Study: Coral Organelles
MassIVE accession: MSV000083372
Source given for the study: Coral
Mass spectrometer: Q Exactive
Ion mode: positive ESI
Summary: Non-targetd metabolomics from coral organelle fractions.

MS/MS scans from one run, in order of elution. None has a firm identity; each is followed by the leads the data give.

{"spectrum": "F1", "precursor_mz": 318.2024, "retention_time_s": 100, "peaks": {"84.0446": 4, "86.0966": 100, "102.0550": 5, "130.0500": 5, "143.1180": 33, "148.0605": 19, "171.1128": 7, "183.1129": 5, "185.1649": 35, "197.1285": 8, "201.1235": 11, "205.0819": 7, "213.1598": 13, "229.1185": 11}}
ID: [M+H]+ of C14H27N3O5; a weak lead is Ile-Ser-Val, CCC(C)C(N)C(=O)NC(CO)C(=O)NC(C(=O)O)C(C)C or something close to it. Likely class: Polypeptides.
Assigned peaks: 84.0446 C4H6NO+; 86.0966 C5H12N+; 102.0550 C4H8NO2+; 130.0500 C5H8NO3+; 143.1180 C7H15N2O+; 148.0605 C5H10NO4+; 171.1128 C8H15N2O2+; 183.1129 C9H15N2O2+; 185.1649 C10H21N2O+; 197.1285 C10H17N2O2+; 201.1235 C9H17N2O3+; 205.0819 C7H13N2O5+; 213.1598 C11H21N2O2+; 229.1185 C10H17N2O4+ loss of C4H11NO

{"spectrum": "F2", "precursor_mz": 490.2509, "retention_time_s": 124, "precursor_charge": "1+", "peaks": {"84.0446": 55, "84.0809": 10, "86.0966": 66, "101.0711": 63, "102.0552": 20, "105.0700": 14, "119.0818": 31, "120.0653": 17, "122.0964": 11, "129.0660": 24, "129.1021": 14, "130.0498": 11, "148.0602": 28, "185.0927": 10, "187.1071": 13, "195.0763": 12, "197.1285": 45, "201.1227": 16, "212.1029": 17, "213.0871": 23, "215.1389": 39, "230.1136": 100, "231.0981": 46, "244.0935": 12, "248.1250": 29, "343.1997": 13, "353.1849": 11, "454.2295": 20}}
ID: Likely formula C20H35N5O9 ([M+H]+, ion C20H36N5O9+).
Assigned peaks: 84.0446 C4H6NO+; 84.0809 C5H10N+; 86.0966 C5H12N+; 101.0711 C4H9N2O+; 102.0552 C4H8NO2+; 105.0700 C8H9+; 119.0818 C4H11N2O2+; 120.0653 C4H10NO3+; 122.0964 C8H12N+; 129.0660 C5H9N2O2+; 129.1021 C6H13N2O+; 130.0498 C5H8NO3+; 148.0602 C5H10NO4+; 185.0927 C8H13N2O3+; 187.1071 C8H15N2O3+; 195.0763 C9H11N2O3+; 197.1285 C10H17N2O2+; 201.1227 C9H17N2O3+; 212.1029 C9H14N3O3+; 213.0871 C9H13N2O4+; 215.1389 C10H19N2O3+; 230.1136 C9H16N3O4+; 231.0981 C9H15N2O5+; 244.0935 C9H14N3O5+; 248.1250 C9H18N3O5+; 353.1849 C19H23N5O2+•; 454.2295 C20H32N5O7+ loss of 2 H2O

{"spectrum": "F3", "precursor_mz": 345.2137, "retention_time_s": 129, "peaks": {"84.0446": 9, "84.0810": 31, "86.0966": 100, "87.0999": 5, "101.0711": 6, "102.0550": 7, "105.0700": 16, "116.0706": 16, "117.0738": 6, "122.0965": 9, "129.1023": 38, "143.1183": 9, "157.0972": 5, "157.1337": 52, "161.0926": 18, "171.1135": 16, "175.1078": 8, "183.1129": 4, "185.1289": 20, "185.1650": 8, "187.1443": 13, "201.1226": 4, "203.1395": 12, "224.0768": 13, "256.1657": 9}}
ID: Likely formula C15H28N4O5 ([M+H]+, ion C15H29N4O5+).
Assigned peaks: 84.0446 C4H6NO+; 84.0810 C5H10N+; 86.0966 C5H12N+; 101.0711 C4H9N2O+; 102.0550 C4H8NO2+; 105.0700 C8H9+; 116.0706 C5H10NO2+; 122.0965 C8H12N+; 129.1023 C6H13N2O+; 143.1183 C7H15N2O+; 157.0972 C7H13N2O2+; 157.1337 C8H17N2O+; 161.0926 C6H13N2O3+; 171.1135 C8H15N2O2+; 175.1078 C7H15N2O3+; 183.1129 C9H15N2O2+; 185.1289 C9H17N2O2+; 185.1650 C10H21N2O+; 187.1443 C9H19N2O2+; 201.1226 C9H17N2O3+; 203.1395 C9H19N2O3+; 256.1657 C12H22N3O3+ loss of C3H7NO2

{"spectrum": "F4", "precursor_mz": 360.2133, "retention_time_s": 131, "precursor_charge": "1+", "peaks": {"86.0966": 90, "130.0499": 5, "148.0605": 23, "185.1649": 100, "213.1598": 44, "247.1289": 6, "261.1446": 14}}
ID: [M+H]+ of C16H29N3O6; a weak lead is Ile-Val-Glu, CCC(C)C(N)C(=O)NC(C(=O)NC(CCC(=O)O)C(=O)O)C(C)C or something close to it. Likely class: Polypeptides.
Chance of each structure for C16H29N3O6 [M+H]+: Leu-Val-Glu, CC(C)CC(N)C(=O)NC(C(=O)NC(CCC(=O)O)C(=O)O)C(C)C: 0.18; Ile-Val-Glu, CCC(C)C(N)C(=O)NC(C(=O)NC(CCC(=O)O)C(=O)O)C(C)C: 0.09; Val-Leu-Glu, CC(C)CC(NC(=O)C(N)C(C)C)C(=O)NC(CCC(=O)O)C(=O)O: 0.04; something else: 0.69
Assigned peaks: 86.0966 C5H12N+; 130.0499 C5H8NO3+; 148.0605 C5H10NO4+; 185.1649 C10H21N2O+; 213.1598 C11H21N2O2+; 247.1289 C10H19N2O5+; 261.1446 C11H21N2O5+ loss of C5H9NO

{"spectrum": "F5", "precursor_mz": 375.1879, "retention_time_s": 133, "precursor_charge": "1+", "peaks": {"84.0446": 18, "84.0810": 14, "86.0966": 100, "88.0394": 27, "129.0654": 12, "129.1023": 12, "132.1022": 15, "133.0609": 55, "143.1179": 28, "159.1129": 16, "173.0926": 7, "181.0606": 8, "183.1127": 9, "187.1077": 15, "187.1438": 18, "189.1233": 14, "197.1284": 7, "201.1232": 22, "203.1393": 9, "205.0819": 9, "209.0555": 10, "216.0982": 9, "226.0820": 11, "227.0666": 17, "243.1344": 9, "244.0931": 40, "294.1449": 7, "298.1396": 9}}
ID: [M+H]+ of C15H26N4O7; a weak lead is Asp-Gln-Ile, CCC(C)C(NC(=O)C(CCC(N)=O)NC(=O)C(N)CC(=O)O)C(=O)O or something close to it.
Assigned peaks: 84.0446 C4H6NO+; 84.0810 C5H10N+; 86.0966 C5H12N+; 88.0394 C3H6NO2+; 129.0654 C5H9N2O2+; 129.1023 C6H13N2O+; 132.1022 C6H14NO2+; 133.0609 C4H9N2O3+; 143.1179 C7H15N2O+; 159.1129 C7H15N2O2+; 173.0926 C7H13N2O3+; 181.0606 C8H9N2O3+; 183.1127 C9H15N2O2+; 187.1077 C8H15N2O3+; 187.1438 C9H19N2O2+; 189.1233 C8H17N2O3+; 197.1284 C10H17N2O2+; 201.1232 C9H17N2O3+; 203.1393 C9H19N2O3+; 205.0819 C7H13N2O5+; 216.0982 C8H14N3O4+; 226.0820 C9H12N3O4+; 227.0666 C9H11N2O5+; 243.1344 C11H19N2O4+; 244.0931 C9H14N3O5+; 294.1449 C14H20N3O4+ loss of CH7NO3; 298.1396 C13H20N3O5+ loss of C2H7NO2

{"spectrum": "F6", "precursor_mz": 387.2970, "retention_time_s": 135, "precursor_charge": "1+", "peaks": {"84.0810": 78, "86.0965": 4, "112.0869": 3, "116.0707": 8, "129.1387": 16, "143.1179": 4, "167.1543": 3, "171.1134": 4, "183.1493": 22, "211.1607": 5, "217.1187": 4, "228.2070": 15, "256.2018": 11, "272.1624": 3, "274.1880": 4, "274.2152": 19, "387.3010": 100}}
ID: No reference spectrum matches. Tentative formulas, best first: C19H39N4O4+ 0.46. By mass alone: 171.1134 C8H15N2O2+, 129.1387 C7H17N2+, 116.0707 C5H10NO2+, 86.0965 C5H12N+, 84.0810 C5H10N+. Often a marker: 84.0810 (lysine or pipecolate immonium); isomers are possible.

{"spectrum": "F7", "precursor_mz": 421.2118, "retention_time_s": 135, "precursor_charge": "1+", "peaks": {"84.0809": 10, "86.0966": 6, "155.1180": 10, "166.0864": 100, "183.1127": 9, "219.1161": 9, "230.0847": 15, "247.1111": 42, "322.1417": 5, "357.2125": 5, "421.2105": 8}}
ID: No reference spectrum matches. Tentative formulas, best first: C17H33N4O6S+ 0.32. By mass alone: 166.0864 C9H12NO2+, 155.1180 C8H15N2O+, 86.0966 C5H12N+, 84.0809 C5H10N+.

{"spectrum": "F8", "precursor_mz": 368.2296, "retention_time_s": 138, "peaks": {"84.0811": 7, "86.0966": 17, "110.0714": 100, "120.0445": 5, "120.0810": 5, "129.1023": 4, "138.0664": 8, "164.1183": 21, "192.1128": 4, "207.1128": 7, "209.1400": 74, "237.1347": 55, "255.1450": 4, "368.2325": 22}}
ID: Likely formula C17H29N5O4 ([M+H]+, ion C17H30N5O4+).
Chance of each structure for C17H29N5O4 [M+H]+: CCC(C)C(NC(=O)C(NC(=O)C(N)Cc1cnc[nH]1)C(C)C)C(=O)O: 0.17; CC(C)CC(NC(=O)C(NC(=O)C(N)Cc1cnc[nH]1)C(C)C)C(=O)O: 0.06; something else: 0.77
Assigned peaks: 84.0811 C5H10N+; 86.0966 C5H12N+; 110.0714 C5H8N3+; 120.0445 C7H6NO+; 120.0810 C8H10N+; 129.1023 C6H13N2O+; 138.0664 C6H8N3O+; 164.1183 C9H14N3+; 192.1128 C10H14N3O+; 207.1128 C11H15N2O2+; 209.1400 C10H17N4O+; 237.1347 C11H17N4O2+; 255.1450 C11H19N4O3+; 368.2325 C17H30N5O4+ precursor

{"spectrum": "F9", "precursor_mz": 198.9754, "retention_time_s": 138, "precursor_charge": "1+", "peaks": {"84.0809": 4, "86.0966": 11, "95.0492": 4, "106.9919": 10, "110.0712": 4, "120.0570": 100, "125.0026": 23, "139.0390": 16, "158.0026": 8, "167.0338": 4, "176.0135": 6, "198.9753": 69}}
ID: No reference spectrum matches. No confident formula.

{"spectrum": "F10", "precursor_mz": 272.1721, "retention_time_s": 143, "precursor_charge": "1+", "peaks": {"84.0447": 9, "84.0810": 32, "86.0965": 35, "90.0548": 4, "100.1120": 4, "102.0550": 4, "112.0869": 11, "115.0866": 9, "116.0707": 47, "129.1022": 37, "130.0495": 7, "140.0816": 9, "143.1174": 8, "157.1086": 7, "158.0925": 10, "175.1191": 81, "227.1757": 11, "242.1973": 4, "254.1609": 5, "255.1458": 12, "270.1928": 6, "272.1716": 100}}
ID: [M+H]+ of C11H21N5O3; a weak lead is Prolylarginine, N=C(N)NCCCC(NC(=O)C1CCCN1)C(=O)O or something close to it. Likely class: Carboxylic acids and derivatives.
Chance of each structure for C11H21N5O3 [M+H]+: Prolylarginine, N=C(N)NCCCC(NC(=O)C1CCCN1)C(=O)O: 0.50; NC(N)=NCCCC(N)C(=O)N1CCCC1C(=O)O: 0.05; something else: 0.45
Assigned peaks: 84.0447 C4H6NO+; 84.0810 C5H10N+; 86.0965 C5H12N+; 90.0548 C3H8NO2+; 100.1120 C6H14N+; 102.0550 C4H8NO2+; 112.0869 C5H10N3+; 115.0866 C5H11N2O+; 116.0707 C5H10NO2+; 129.1022 C6H13N2O+; 130.0495 C5H8NO3+; 140.0816 C6H10N3O+; 143.1174 C7H15N2O+; 157.1086 C6H13N4O+; 158.0925 C6H12N3O2+; 175.1191 C6H15N4O2+ loss of C5H7NO; 254.1609 C11H20N5O2+ loss of H2O; 255.1458 C11H19N4O3+ loss of NH3; 272.1716 C11H22N5O3+ precursor

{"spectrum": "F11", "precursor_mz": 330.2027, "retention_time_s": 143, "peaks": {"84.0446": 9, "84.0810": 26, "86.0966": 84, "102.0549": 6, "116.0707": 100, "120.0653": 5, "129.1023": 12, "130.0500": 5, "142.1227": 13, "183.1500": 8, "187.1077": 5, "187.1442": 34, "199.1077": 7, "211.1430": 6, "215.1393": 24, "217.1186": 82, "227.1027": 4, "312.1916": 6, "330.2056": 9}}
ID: [M+H]+ of C15H27N3O5; a weak lead is Ile-Thr-Pro, CCC(C)C(N)C(=O)NC(C(=O)N1CCCC1C(=O)O)C(C)O or something close to it. Likely class: Carboxylic acids and derivatives.
Chance of each structure for C15H27N3O5 [M+H]+: Ile-Thr-Pro, CCC(C)C(N)C(=O)NC(C(=O)N1CCCC1C(=O)O)C(C)O: 0.25; Leu-Thr-Pro, CC(C)CC(N)C(=O)NC(C(=O)N1CCCC1C(=O)O)C(C)O: 0.13; something else: 0.62
Assigned peaks: 84.0446 C4H6NO+; 84.0810 C5H10N+; 86.0966 C5H12N+; 102.0549 C4H8NO2+; 116.0707 C5H10NO2+; 120.0653 C4H10NO3+; 129.1023 C6H13N2O+; 130.0500 C5H8NO3+; 142.1227 C8H16NO+; 183.1500 C10H19N2O+; 187.1077 C8H15N2O3+; 187.1442 C9H19N2O2+; 199.1077 C9H15N2O3+; 215.1393 C10H19N2O3+; 217.1186 C9H17N2O4+; 227.1027 C10H15N2O4+; 312.1916 C15H26N3O4+ loss of H2O; 330.2056 C15H28N3O5+ precursor

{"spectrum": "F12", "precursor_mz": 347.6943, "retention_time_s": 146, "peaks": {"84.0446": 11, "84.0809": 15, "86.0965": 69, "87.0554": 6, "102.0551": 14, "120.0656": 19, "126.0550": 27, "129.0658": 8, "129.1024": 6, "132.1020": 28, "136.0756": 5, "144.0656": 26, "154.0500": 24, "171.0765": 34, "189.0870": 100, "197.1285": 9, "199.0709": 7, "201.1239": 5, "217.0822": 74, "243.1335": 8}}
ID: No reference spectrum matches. No confident formula. By mass alone: 144.0656 C6H10NO3+, 132.1020 C6H14NO2+, 129.1024 C6H13N2O+, 129.0658 C5H9N2O2+, 126.0550 C6H8NO2+, 120.0656 C4H10NO3+, 102.0551 C4H8NO2+, 87.0554 C3H7N2O+, 86.0965 C5H12N+, 84.0809 C5H10N+, 84.0446 C4H6NO+. Often a marker: 86.0965 (leucine or isoleucine immonium); isomers are possible.

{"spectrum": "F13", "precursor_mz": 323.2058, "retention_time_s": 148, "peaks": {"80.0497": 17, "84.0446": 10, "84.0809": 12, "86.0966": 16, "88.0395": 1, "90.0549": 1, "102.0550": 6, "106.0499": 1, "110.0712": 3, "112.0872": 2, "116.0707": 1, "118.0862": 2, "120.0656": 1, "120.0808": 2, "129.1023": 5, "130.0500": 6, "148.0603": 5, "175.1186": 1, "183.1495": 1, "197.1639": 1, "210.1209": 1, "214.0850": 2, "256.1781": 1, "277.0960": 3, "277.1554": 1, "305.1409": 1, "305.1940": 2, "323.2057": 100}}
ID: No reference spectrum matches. Tentative formulas, best first: C14H28N4NaO3+ 0.11. By mass alone: 130.0500 C5H8NO3+, 129.1023 C6H13N2O+, 120.0808 C8H10N+, 118.0862 C5H12NO2+, 116.0707 C5H10NO2+, 112.0872 C5H10N3+, 110.0712 C5H8N3+, 102.0550 C4H8NO2+, 90.0549 C3H8NO2+, 88.0395 C3H6NO2+, 86.0966 C5H12N+, 84.0809 C5H10N+, 84.0446 C4H6NO+, 80.0497 C5H6N+. Often a marker: 110.0712 (histidine immonium), 86.0966 (leucine or isoleucine immonium), 84.0809 (lysine or pipecolate immonium); isomers are possible.

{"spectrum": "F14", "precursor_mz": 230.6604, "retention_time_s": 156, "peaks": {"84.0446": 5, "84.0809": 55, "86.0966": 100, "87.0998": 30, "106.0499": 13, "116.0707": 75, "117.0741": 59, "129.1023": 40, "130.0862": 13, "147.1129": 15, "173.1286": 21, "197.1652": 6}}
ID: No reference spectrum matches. No confident formula.

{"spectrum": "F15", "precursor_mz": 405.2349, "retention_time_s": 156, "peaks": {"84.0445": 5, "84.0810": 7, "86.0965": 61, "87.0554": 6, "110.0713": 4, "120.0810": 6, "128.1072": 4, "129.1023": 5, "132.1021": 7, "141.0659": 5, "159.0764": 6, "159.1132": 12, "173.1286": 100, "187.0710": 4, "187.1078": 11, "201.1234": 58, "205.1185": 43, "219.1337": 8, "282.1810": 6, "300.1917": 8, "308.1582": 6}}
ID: [M+H]+ of C17H32N4O7; a weak lead is CC(C)CC(NC(=O)C(NC(=O)C(N)CO)C(C)C)C(=O)NC(CO)C(=O)O or something close to it. Likely class: Polypeptides.
Assigned peaks: 84.0445 C4H6NO+; 84.0810 C5H10N+; 86.0965 C5H12N+; 87.0554 C3H7N2O+; 110.0713 C5H8N3+; 120.0810 C8H10N+; 128.1072 C7H14NO+; 129.1023 C6H13N2O+; 132.1021 C6H14NO2+; 141.0659 C6H9N2O2+; 159.0764 C6H11N2O3+; 159.1132 C7H15N2O2+; 173.1286 C8H17N2O2+; 187.0710 C7H11N2O4+; 187.1078 C8H15N2O3+; 201.1234 C9H17N2O3+; 205.1185 C8H17N2O4+; 219.1337 C9H19N2O4+; 282.1810 C14H24N3O3+; 300.1917 C14H26N3O4+

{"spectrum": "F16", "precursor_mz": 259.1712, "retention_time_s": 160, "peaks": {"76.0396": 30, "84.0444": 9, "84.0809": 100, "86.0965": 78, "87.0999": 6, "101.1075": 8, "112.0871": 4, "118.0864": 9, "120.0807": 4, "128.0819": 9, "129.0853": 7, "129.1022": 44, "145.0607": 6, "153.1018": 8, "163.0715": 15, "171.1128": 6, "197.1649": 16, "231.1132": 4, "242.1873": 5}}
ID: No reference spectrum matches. No confident formula.

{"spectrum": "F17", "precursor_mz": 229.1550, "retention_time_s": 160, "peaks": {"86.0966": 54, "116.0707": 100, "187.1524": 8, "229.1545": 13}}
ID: [M+H]+ of C11H20N2O3; a weak lead is H-Ile-Pro-OH, CCC(C)C(N)C(=O)N1CCCC1C(=O)O or something close to it. Likely class: Carboxylic acids and derivatives.
Chance of each structure for C11H20N2O3 [M+H]+: H-Ile-Pro-OH, CCC(C)C(N)C(=O)N1CCCC1C(=O)O: 0.18; Leucylproline, CC(C)CC(N)C(=O)N1CCCC1C(=O)O: 0.14; something else: 0.68
Assigned peaks: 86.0966 C5H12N+; 116.0707 C5H10NO2+; 229.1545 C11H21N2O3+ precursor

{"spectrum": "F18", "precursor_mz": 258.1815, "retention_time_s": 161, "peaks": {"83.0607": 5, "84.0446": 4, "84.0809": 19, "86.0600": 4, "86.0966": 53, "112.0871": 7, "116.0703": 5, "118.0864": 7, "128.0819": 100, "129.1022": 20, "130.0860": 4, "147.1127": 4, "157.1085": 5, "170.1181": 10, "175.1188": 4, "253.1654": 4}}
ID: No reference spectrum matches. Tentative formulas, best first: C12H24N3O3+ 0.58. If right, neutral C12H23N3O3, [M+H]+. Under C12H24N3O3+: main product ions: 170.1181 C9H16NO2+, 147.1127 C6H15N2O2+, 129.1022 C6H13N2O+, 128.0819 C5H10N3O+, 118.0864 C5H12NO2+, 116.0703 C5H10NO2+, 112.0871 C5H10N3+, 86.0966 C5H12N+, 86.0600 C4H8NO+, 84.0809 C5H10N+, 84.0446 C4H6NO+, 83.0607 C4H7N2+.

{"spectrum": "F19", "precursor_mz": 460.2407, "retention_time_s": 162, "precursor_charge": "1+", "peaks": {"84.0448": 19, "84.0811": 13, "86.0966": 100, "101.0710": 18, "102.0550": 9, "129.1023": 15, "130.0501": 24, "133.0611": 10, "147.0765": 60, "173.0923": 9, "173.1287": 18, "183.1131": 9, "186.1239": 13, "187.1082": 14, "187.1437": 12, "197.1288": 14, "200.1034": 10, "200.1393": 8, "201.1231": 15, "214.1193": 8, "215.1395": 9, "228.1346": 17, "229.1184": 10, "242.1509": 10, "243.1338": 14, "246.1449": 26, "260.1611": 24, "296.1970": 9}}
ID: Likely formula C19H33N5O8 ([M+H]+, ion C19H34N5O8+). This scan alone may not settle the call.
Assigned peaks: 84.0448 C4H6NO+; 84.0811 C5H10N+; 86.0966 C5H12N+; 101.0710 C4H9N2O+; 102.0550 C4H8NO2+; 129.1023 C6H13N2O+; 130.0501 C5H8NO3+; 133.0611 C4H9N2O3+; 147.0765 C5H11N2O3+; 173.0923 C7H13N2O3+; 173.1287 C8H17N2O2+; 183.1131 C9H15N2O2+; 186.1239 C8H16N3O2+; 187.1082 C8H15N2O3+; 187.1437 C9H19N2O2+; 197.1288 C10H17N2O2+; 200.1034 C8H14N3O3+; 200.1393 C9H18N3O2+; 201.1231 C9H17N2O3+; 214.1193 C9H16N3O3+; 215.1395 C10H19N2O3+; 228.1346 C10H18N3O3+; 229.1184 C10H17N2O4+; 242.1509 C11H20N3O3+; 243.1338 C11H19N2O4+; 246.1449 C10H20N3O4+; 260.1611 C11H22N3O4+; 296.1970 C15H26N3O3+
